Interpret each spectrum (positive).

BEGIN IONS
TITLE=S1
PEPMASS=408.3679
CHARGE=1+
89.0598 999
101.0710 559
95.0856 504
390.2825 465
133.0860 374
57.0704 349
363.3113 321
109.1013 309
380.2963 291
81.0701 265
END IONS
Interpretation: [M+NH4]+ of C22H46O5; a weak lead is 2-[2-[2-(2-tetradecoxyethoxy)ethoxy]ethoxy]ethanol, CCCCCCCCCCCCCCOCCOCCOCCOCCO or something close to it. This scan alone may not settle the call. Confidence 0.51. Retention 5.0 min.
Possible structures for C22H46O5 [M+NH4]+ (probability): 2-[2-[2-(2-tetradecoxyethoxy)ethoxy]ethoxy]ethanol, CCCCCCCCCCCCCCOCCOCCOCCOCCO (17%) | other (83%)
Assigned peaks: 57.0704 C4H9+ | 81.0701 C6H9+ | 95.0856 C7H11+ | 109.1013 C8H13+ | 363.3113 C20H43O5+ loss of C2H7N

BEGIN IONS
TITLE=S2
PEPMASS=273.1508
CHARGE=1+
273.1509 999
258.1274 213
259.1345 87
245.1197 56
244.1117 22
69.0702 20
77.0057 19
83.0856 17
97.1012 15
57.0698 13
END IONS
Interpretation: Best ion formula, uncertain: C15H18FN4+. This scan alone may not settle the call. Confidence 0.72. Retention 5.1 min.
Assigned peaks: 57.0698 C4H9+ | 69.0702 C5H9+ | 83.0856 C6H11+ | 97.1012 C7H13+ | 244.1117 C13H13FN4+• | 245.1197 C13H14FN4+ loss of C2H4 | 258.1274 C14H15FN4+• | 259.1345 C14H16FN4+ loss of CH2 | 273.1509 precursor

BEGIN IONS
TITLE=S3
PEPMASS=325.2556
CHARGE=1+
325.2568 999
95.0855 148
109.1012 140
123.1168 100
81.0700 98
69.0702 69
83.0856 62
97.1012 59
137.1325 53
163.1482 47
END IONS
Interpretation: Best ion formula, uncertain: C20H37OS+. Confidence 0.53. Retention 5.2 min.
Assigned peaks: 69.0702 C5H9+ | 81.0700 C6H9+ | 83.0856 C6H11+ | 95.0855 C7H11+ | 97.1012 C7H13+ | 109.1012 C8H13+ | 123.1168 C9H15+ | 137.1325 C10H17+ | 163.1482 C12H19+ | 325.2568 precursor

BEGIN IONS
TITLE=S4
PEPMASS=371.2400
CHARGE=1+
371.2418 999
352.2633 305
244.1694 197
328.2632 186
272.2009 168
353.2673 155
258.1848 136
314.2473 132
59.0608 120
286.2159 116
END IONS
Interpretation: Low-mass fragments fit 59.0608 C2H7N2+. Retention 5.0 min.

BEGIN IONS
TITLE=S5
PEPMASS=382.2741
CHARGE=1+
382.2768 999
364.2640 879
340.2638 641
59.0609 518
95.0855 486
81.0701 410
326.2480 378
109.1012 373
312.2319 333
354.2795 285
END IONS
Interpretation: Mass differences fit H2O to 364.2640, CO to 354.2795, C2H2O to 340.2638. Low-mass fragments fit 109.1012 C8H13+, 95.0855 C7H11+, 81.0701 C6H9+, 59.0609 C2H7N2+. Retention 5.0 min.

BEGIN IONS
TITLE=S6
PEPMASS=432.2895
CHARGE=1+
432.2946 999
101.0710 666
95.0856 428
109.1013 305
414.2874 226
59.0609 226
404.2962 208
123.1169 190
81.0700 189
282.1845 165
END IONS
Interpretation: Ranked ion formulas (unconfirmed): C21H42N3O4S+ 0.58. If right, neutral C21H41N3O4S, [M+H]+. Under C21H42N3O4S+: peaks explained: 404.2962 C20H42N3O3S+, 282.1845 C11H28N3O3S+, 123.1169 C9H15+, 109.1013 C8H13+, 101.0710 C4H9N2O+, 95.0856 C7H11+, 81.0700 C6H9+, 59.0609 C2H7N2+. Mass differences fit CO to 404.2962. Retention 5.0 min.

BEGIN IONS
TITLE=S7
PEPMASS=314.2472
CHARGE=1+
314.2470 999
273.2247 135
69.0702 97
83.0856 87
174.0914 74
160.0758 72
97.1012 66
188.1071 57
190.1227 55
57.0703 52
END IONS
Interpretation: Best ion formula, uncertain: C21H32NO+. This scan alone may not settle the call. Confidence 0.77. Retention 5.0 min.
Assigned peaks: 57.0703 C4H9+ | 69.0702 C5H9+ | 83.0856 C6H11+ | 97.1012 C7H13+ | 160.0758 C10H10NO+ | 174.0914 C11H12NO+ | 188.1071 C12H14NO+ | 190.1227 C12H16NO+ | 314.2470 precursor

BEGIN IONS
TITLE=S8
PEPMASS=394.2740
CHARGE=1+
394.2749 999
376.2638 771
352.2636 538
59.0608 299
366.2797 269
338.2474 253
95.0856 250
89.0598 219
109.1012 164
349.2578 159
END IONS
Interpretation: Best ion formula, uncertain: C26H36NO2+. Confidence 0.82. Retention 5.1 min.
Assigned peaks: 95.0856 C7H11+ | 109.1012 C8H13+ | 338.2474 C23H32NO+ loss of C3H4O | 352.2636 C24H34NO+ loss of C2H2O | 366.2797 C25H36NO+ loss of CO | 376.2638 C26H34NO+ loss of H2O | 394.2749 precursor

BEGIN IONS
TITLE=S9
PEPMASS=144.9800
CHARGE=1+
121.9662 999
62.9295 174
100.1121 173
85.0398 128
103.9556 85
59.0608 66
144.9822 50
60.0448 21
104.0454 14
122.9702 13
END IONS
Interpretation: Reads as inorganic or metal-containing ion. This scan alone may not settle the call. Confidence 0.78. Retention 5.0 min.

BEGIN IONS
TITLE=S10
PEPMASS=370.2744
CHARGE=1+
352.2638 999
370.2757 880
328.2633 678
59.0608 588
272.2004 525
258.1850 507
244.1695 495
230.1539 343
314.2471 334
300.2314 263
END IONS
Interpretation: Best ion formula, uncertain: C24H36NO2+. Confidence 0.72. Retention 5.0 min.
Assigned peaks: 230.1539 C15H20NO+ | 244.1695 C16H22NO+ | 258.1850 C17H24NO+ | 272.2004 C18H26NO+ loss of C6H10O | 300.2314 C20H30NO+ loss of C4H6O | 314.2471 C21H32NO+ loss of C3H4O | 328.2633 C22H34NO+ loss of C2H2O | 352.2638 C24H34NO+ loss of H2O | 370.2757 precursor

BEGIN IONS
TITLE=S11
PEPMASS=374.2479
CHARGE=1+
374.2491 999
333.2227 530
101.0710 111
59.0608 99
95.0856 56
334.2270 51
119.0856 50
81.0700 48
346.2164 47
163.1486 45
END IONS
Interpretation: Ranked ion formulas (unconfirmed): C26H32NO+ 0.83. If right, neutral C26H31NO, [M+H]+. Under C26H32NO+: fragment formulas: 346.2164 C24H28NO+, 333.2227 C24H29O+, 163.1486 C12H19+, 119.0856 C9H11+, 95.0856 C7H11+, 81.0700 C6H9+. Retention 5.0 min.

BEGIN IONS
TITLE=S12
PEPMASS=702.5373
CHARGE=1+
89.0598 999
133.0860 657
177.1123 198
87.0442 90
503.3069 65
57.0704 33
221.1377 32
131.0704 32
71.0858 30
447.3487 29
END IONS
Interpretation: Best ion formula, uncertain: C35H76NO12+. Confidence 0.58. Retention 5.0 min.
Possible structures for C35H72O12 [M+NH4]+ (probability): CCCCCCCCCCCCCOCCOCCOCCOCCOCCOCCOCCOCCOCCOCCOCCO (41%) | other (59%)
Assigned peaks: 87.0442 C4H7O2+ | 89.0598 C4H9O2+ | 133.0860 C6H13O3+ | 177.1123 C8H17O4+ | 503.3069 C22H47O12+

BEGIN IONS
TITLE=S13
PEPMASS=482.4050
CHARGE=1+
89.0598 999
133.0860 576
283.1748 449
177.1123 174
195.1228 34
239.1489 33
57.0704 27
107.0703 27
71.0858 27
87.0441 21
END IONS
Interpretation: Likely formula C25H52O7 ([M+NH4]+, ion C25H56NO7+). Confidence 0.89. Retention 5.1 min.
Possible structures for C25H52O7 [M+NH4]+ (probability): CCCCCCCCCCCCCOCCOCCOCCOCCOCCOCCO (27%) | CCCCCCCCCCCC(C)OCCOCCOCCOCCOCCOCCO (in silico) (8%) | other (65%)
Assigned peaks: 283.1748 C12H27O7+

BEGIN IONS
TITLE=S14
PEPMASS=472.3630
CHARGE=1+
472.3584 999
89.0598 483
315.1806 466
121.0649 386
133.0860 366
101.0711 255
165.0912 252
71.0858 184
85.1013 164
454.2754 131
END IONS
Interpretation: Ranked ion formulas (unconfirmed): C26H50NO6+ 0.86. Under C26H50NO6+: main product ions: 315.1806 C16H27O6+, 165.0912 C10H13O2+, 121.0649 C8H9O+, 85.1013 C6H13+, 71.0858 C5H11+. Retention 5.0 min.

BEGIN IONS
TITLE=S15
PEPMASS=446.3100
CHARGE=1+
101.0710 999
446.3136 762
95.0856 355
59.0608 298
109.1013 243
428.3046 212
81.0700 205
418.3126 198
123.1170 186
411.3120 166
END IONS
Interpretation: Best ion formula, uncertain: C23H44NO7+. This scan alone may not settle the call. Retention 5.2 min.

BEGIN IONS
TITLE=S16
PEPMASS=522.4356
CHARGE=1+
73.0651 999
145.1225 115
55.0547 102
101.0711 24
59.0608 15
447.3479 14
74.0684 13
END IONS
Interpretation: Best ion formula, uncertain: C28H60NO7+. Another ion of the same compound would help confirm this. Confidence 0.64. Retention 5.2 min.
Assigned peaks: 55.0547 C4H7+ | 73.0651 C4H9O+ | 145.1225 C8H17O2+

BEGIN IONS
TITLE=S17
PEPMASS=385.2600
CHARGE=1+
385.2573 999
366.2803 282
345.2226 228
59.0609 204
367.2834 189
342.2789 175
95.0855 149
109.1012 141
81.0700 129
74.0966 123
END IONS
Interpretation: Low-mass fragments fit 109.1012 C8H13+, 95.0855 C7H11+, 81.0700 C6H9+, 74.0966 C4H12N+, 59.0609 C2H7N2+. Retention 5.1 min.

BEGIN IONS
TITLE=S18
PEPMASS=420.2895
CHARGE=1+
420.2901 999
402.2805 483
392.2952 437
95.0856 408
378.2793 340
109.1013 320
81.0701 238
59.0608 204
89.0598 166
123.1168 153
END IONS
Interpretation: Best ion formula, uncertain: C28H38NO2+. Confidence 0.72. Retention 5.2 min.
Assigned peaks: 81.0701 C6H9+ | 95.0856 C7H11+ | 109.1013 C8H13+ | 123.1168 C9H15+ | 378.2793 C26H36NO+ loss of C2H2O | 392.2952 C27H38NO+ loss of CO | 402.2805 C28H36NO+ loss of H2O | 420.2901 precursor

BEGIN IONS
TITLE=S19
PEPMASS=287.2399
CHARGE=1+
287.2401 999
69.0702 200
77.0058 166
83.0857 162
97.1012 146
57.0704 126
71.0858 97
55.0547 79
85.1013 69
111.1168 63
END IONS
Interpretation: Ranked ion formulas (unconfirmed): C17H35OS+ 0.39. Low-mass fragments fit 111.1168 C8H15+, 97.1012 C7H13+, 85.1013 C6H13+, 83.0857 C6H11+, 71.0858 C5H11+, 69.0702 C5H9+, 57.0704 C4H9+, 55.0547 C4H7+. Retention 5.1 min.

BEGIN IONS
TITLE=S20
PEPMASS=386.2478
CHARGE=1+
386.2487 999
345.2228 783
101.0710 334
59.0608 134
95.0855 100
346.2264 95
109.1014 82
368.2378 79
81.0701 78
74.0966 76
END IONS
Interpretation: Mass differences fit H2O to 368.2378. Low-mass fragments fit 109.1014 C8H13+, 101.0710 C4H9N2O+, 95.0855 C7H11+, 81.0701 C6H9+, 74.0966 C4H12N+, 59.0608 C2H7N2+. Retention 5.1 min.

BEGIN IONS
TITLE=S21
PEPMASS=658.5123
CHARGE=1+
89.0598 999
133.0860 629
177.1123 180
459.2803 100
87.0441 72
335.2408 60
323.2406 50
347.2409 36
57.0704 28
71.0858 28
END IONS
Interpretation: Likely formula C33H68O11 ([M+NH4]+, ion C33H72NO11+). Confidence 0.76. Retention 5.0 min.
Possible structures for C33H68O11 [M+NH4]+ (probability): C13-Alcohol-10-ethoxylate, CCCCCCCCCCCCCOCCOCCOCCOCCOCCOCCOCCOCCOCCOCCO (23%) | CCCCCCCCCCCC(C)OCCOCCOCCOCCOCCOCCOCCOCCOCCOCCO (20%) | CC(C)CCCCCCCCCCOCCOCCOCCOCCOCCOCCOCCOCCOCCOCCO (5%) | other (52%)
Assigned peaks: 87.0441 C4H7O2+ | 89.0598 C4H9O2+ | 133.0860 C6H13O3+ | 177.1123 C8H17O4+ | 459.2803 C20H43O11+

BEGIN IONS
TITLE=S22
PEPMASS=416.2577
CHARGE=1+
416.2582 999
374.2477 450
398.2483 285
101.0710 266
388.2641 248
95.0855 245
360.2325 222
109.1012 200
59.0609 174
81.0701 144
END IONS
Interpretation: Best ion formula, uncertain: C26H35NNaO2+. Another ion of the same compound would help confirm this. Confidence 0.75. Retention 5.1 min.
Assigned peaks: 81.0701 C6H9+ | 95.0855 C7H11+ | 109.1012 C8H13+ | 360.2325 C25H30NO+ loss of CH5NaO | 374.2477 C26H32NO+ loss of H3NaO | 416.2582 precursor

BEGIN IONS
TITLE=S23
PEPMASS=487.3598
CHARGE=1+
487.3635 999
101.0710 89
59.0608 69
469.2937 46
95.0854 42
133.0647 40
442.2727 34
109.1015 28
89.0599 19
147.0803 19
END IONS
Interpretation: Composition C25H52NaO7+; not identified further. Another ion of the same compound would help confirm this. Retention 5.1 min.

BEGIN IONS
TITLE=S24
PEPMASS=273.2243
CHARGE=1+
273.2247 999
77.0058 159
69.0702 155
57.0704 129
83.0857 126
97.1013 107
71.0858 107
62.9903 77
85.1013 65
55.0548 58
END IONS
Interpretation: Ranked ion formulas (unconfirmed): C16H33OS+ 0.39. Low-mass fragments fit 97.1013 C7H13+, 85.1013 C6H13+, 83.0857 C6H11+, 71.0858 C5H11+, 69.0702 C5H9+, 57.0704 C4H9+, 55.0548 C4H7+. Retention 5.0 min.

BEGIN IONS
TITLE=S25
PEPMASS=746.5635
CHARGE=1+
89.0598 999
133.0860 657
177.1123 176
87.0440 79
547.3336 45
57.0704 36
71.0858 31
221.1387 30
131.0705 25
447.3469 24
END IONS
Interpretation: Best ion formula, uncertain: C37H80NO13+. Confidence 0.66. Retention 5.0 min.
Possible structures for C37H76O13 [M+NH4]+ (probability): CCCCCCCCCCCCCOCCOCCOCCOCCOCCOCCOCCOCCOCCOCCOCCOCCO (16%) | CCCCCCCCCCCC(C)OCCOCCOCCOCCOCCOCCOCCOCCOCCOCCOCCOCCO (in silico) (6%) | other (78%)
Assigned peaks: 87.0440 C4H7O2+ | 89.0598 C4H9O2+ | 133.0860 C6H13O3+ | 177.1123 C8H17O4+ | 547.3336 C24H51O13+

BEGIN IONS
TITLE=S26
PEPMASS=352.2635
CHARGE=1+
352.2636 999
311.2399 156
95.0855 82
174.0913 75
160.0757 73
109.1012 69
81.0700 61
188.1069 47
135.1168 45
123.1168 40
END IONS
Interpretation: Best ion formula, uncertain: C24H34NO+. Confidence 0.52. Retention 5.1 min.
Assigned peaks: 81.0700 C6H9+ | 95.0855 C7H11+ | 109.1012 C8H13+ | 123.1168 C9H15+ | 135.1168 C10H15+ | 160.0757 C10H10NO+ | 174.0913 C11H12NO+ | 188.1069 C12H14NO+ | 352.2636 precursor

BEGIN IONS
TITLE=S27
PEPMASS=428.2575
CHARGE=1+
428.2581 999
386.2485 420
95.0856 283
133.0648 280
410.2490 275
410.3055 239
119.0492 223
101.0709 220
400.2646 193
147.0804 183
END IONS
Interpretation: Mass differences fit C2H2O to 386.2485. Low-mass fragments fit 101.0709 C4H9N2O+, 95.0856 C7H11+. Retention 5.0 min.

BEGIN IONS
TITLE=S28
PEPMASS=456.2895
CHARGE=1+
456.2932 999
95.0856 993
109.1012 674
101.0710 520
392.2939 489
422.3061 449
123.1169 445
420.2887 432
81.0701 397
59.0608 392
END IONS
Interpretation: Low-mass fragments fit 123.1169 C9H15+, 109.1012 C8H13+, 101.0710 C4H9N2O+, 95.0856 C7H11+, 81.0701 C6H9+, 59.0608 C2H7N2+. Retention 5.2 min.

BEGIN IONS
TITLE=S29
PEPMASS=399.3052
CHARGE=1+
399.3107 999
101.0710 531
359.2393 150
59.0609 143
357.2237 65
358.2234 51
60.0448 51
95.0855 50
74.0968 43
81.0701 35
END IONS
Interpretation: Low-mass fragments fit 101.0710 C4H9N2O+, 95.0855 C7H11+, 81.0701 C6H9+, 74.0968 C4H12N+, 60.0448 C2H6NO+, 59.0609 C2H7N2+. Retention 5.1 min.

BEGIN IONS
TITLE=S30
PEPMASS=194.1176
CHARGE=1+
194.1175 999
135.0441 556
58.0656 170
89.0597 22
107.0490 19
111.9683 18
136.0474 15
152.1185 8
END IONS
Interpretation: Likely formula C11H16NO2 ([M]+, ion C11H16NO2+). Confidence 0.88. Retention 5.0 min.
Possible structures for C11H16NO2 [M]+ (probability): (4-carboxyphenyl)methyl-trimethylazanium, C[N+](C)(C)Cc1ccc(C(=O)O)cc1 (57%) | (3-carboxyphenyl)methyl-trimethylazanium, C[N+](C)(C)Cc1cccc(C(=O)O)c1 (6%) | other (37%)
Assigned peaks: 58.0656 C3H8N+ | 135.0441 C8H7O2+ loss of C3H9N | 194.1175 precursor

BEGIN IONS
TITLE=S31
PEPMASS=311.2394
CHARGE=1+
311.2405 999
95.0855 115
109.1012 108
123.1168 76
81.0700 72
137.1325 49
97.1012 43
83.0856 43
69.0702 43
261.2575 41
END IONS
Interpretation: Ranked ion formulas (unconfirmed): C19H35OS+ 0.17. Low-mass fragments fit 137.1325 C10H17+, 123.1168 C9H15+, 109.1012 C8H13+, 97.1012 C7H13+, 95.0855 C7H11+, 83.0856 C6H11+, 81.0700 C6H9+, 69.0702 C5H9+. Retention 5.0 min.

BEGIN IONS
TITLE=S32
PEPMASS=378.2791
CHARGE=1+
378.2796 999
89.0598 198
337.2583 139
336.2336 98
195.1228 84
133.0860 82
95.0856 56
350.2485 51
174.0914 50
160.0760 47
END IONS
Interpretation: Best ion formula, uncertain: C26H36NO+. Confidence 0.56. Retention 5.2 min.
Assigned peaks: 95.0856 C7H11+ | 160.0760 C10H10NO+ | 174.0914 C11H12NO+ | 336.2336 C23H30NO+ loss of C3H6 | 350.2485 C24H32NO+ loss of C2H4 | 378.2796 precursor

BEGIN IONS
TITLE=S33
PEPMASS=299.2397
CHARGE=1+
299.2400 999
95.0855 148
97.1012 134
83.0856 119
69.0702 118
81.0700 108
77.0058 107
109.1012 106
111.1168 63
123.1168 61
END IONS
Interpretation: Ranked ion formulas (unconfirmed): C18H35OS+ 0.12. Low-mass fragments fit 123.1168 C9H15+, 111.1168 C8H15+, 109.1012 C8H13+, 97.1012 C7H13+, 95.0855 C7H11+, 83.0856 C6H11+, 81.0700 C6H9+, 69.0702 C5H9+. Retention 5.2 min.

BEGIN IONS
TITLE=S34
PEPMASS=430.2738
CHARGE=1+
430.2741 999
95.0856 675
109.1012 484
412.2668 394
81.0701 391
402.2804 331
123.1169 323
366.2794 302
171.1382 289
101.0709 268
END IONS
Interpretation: Best ion formula, uncertain: C27H37NNaO2+. Another ion of the same compound would help confirm this. Confidence 0.84. Retention 5.0 min.
Assigned peaks: 81.0701 C6H9+ | 95.0856 C7H11+ | 109.1012 C8H13+ | 123.1169 C9H15+ | 171.1382 C10H19O2+ | 366.2794 C25H36NO+ loss of C2HNaO | 430.2741 precursor

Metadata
Source given for the study: environmental samples
Acquired on: Q Exactive
Preparation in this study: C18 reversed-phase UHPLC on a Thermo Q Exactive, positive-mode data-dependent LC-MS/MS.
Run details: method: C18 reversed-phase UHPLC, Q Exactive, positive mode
Dataset: EMP 500 Metabolomics
Repository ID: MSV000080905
